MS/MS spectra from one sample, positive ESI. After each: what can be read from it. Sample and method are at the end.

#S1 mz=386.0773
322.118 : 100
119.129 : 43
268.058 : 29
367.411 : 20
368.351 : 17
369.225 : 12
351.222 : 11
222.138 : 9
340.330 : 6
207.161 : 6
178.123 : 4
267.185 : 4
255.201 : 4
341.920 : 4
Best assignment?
Ion formula C16H15F3N3O3S+; adduct and structure open. A better scan would help confirm this. Eluted at 3.1 min.

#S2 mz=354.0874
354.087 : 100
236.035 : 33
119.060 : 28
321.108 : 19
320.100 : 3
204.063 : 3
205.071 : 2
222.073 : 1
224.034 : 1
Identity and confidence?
Likely Cc1c(OCC(F)(F)F)ccnc1CSc1nc2ccccc2[nH]1 (C16H14F3N3OS, [M+H]+). Estimated probability 0.81. Eluted at 3.6 min.
Annotated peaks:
119.060 = C7H7N2+
204.063 = C9H9F3NO+
236.035 = C9H9F3NOS+
320.100 = C16H13F3N3O+
321.108 = C16H14F3N3O+•
354.087 = C16H15F3N3OS+ (precursor)
Structure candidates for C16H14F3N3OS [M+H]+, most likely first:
Cc1c(OCC(F)(F)F)ccnc1CSc1nc2ccccc2[nH]1: 81%
not listed: 19%

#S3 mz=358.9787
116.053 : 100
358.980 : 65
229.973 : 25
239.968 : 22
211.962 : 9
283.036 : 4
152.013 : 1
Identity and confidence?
Likely aluminium adduct ion: AlC15H8O7S+. Estimated probability 0.62. Eluted at 6.2 min.

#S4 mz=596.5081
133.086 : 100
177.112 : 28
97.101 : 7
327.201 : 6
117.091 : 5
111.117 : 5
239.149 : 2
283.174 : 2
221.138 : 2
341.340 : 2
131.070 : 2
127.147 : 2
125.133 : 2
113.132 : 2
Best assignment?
Tentatively CCCCCCCCCCCCCCCCCCOCCOCCOCCOCCOCCOCCOCCO or a related isomer (C32H66O8, [M+NH4]+). Likely class: Organooxygen compounds. Estimated probability 0.68. Eluted at 12.7 min.
Annotated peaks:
97.101 = C7H13+
111.117 = C8H15+
117.091 = C6H13O2+
327.201 = C14H31O8+
Structure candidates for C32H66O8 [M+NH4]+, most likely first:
CCCCCCCCCCCCCCCCCCOCCOCCOCCOCCOCCOCCOCCO: 68%
not listed: 32%

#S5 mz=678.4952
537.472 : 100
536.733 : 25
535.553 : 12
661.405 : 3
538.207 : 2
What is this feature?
Likely the lipid PE 31:1 (C36H70NO8P, [M+H]+). What was isolated is the M+2 isotope of that ion. Estimated probability 0.76. Eluted at 17.9 min.

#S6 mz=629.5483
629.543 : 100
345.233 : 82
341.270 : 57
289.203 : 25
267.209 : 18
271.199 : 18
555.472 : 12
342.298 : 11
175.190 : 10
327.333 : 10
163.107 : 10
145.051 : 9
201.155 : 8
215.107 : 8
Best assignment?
By mass alone: 163.107 C6H15N2O3+, 145.051 C7H5N4+. Eluted at 18.0 min.

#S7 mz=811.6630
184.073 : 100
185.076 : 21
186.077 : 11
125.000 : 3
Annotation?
Tentatively the lipid SM 42:3;O2 (C47H91N2O6P, [M+H]+). Estimated probability 0.58. Eluted at 19.2 min.
Annotated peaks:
184.073 = C5H15NO4P+

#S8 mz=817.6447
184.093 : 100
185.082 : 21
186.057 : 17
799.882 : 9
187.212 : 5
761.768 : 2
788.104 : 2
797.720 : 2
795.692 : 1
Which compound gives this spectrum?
Tentative composition C46H91NO8P+. What was isolated is the M+1 isotope of that ion. Eluted at 23.1 min.

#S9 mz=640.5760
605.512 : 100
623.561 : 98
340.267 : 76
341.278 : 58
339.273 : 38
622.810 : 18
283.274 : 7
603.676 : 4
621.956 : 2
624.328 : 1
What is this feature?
Tentative composition C39H76NO5+. What was isolated is the M+2 isotope of that ion. Eluted at 23.4 min.

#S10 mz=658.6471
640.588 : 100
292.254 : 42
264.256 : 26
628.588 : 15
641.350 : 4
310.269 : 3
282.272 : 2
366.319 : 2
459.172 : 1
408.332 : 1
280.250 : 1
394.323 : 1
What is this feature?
Ion formula C44H84NO2+; adduct and structure open. A better scan would help confirm this. Some main peaks are unassigned, so the spectrum may be mixed. Eluted at 25.2 min.

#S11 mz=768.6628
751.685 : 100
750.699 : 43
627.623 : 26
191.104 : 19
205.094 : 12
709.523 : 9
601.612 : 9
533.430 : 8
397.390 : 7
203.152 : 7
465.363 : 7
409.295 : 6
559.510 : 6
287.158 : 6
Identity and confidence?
Tentative composition C53H86NO2+. A better scan would help confirm this. Some main peaks are unassigned, so the spectrum may be mixed. Eluted at 25.9 min.

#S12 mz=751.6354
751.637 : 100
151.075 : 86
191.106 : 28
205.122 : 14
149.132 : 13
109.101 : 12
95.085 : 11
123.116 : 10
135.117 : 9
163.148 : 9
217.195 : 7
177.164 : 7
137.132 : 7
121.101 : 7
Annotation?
Tentative composition C53H83O2+. Estimated probability 0.76. Eluted at 25.9 min.
Annotated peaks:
95.085 = C7H11+
109.101 = C8H13+
121.101 = C9H13+
123.116 = C9H15+
135.117 = C10H15+
137.132 = C10H17+
149.132 = C11H17+
151.075 = C9H11O2+
163.148 = C12H19+
177.164 = C13H21+
191.106 = C12H15O2+
205.122 = C13H17O2+
217.195 = C16H25+
751.637 = C53H83O2+ (precursor)
Structure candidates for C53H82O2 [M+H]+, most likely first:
plastochromanol 8, CC(C)=CCCC(C)=CCCC(C)=CCCC(C)=CCCC(C)=CCCC(C)=CCCC(C)=CCCC(C)=CCCC1(C)CCc2cc(O)c(C)c(C)c2O1: 16%
plastoquinol-9, CC(C)=CCCC(C)=CCCC(C)=CCCC(C)=CCCC(C)=CCCC(C)=CCCC(C)=CCCC(C)=CCCC(C)=CCc1cc(O)c(C)c(C)c1O: 15%
not listed: 69%

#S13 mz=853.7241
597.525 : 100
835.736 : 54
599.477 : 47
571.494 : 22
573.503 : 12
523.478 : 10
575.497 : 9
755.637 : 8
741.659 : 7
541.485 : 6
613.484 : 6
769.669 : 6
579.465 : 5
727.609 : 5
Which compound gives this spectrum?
Tentative composition C55H97O6+. Eluted at 26.8 min.

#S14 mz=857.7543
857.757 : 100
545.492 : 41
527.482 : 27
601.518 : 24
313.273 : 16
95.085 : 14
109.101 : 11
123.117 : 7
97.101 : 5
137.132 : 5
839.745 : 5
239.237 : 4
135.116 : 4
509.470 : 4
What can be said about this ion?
Ion C55H101O6+, likely [M+H]+ of C55H100O6; structure open. Estimated probability 0.75. Eluted at 27.7 min.
Annotated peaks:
95.085 = C7H11+
97.101 = C7H13+
109.101 = C8H13+
123.117 = C9H15+
135.116 = C10H15+
137.132 = C10H17+
239.237 = C16H31O+
313.273 = C19H37O3+
509.470 = C36H61O+
527.482 = C36H63O2+
545.492 = C36H65O3+
601.518 = C39H69O4+
839.745 = C55H99O5+
857.757 = C55H101O6+ (precursor)

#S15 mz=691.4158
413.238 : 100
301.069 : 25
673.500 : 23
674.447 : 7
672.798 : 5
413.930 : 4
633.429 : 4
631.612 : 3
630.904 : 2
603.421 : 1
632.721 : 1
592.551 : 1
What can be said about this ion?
Formula candidates: C35H64O11P+, score 0.24. Eluted at 32.6 min.

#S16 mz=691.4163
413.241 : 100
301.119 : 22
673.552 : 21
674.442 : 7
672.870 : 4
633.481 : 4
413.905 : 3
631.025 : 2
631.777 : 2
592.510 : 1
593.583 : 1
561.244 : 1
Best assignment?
Tentative composition C40H60NaO8+. A better scan would help confirm this. Some main peaks are unassigned, so the spectrum may be mixed. Eluted at 33.3 min.

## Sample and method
Species: Homo sapiens
Mass spectrometer: LTQ Velos ETD
Sample metadata: clinical group: undiagnosed disease network participant (proband or relative); material: blood plasma; method: LC-MS/MS lipidomics positive mode
Dataset: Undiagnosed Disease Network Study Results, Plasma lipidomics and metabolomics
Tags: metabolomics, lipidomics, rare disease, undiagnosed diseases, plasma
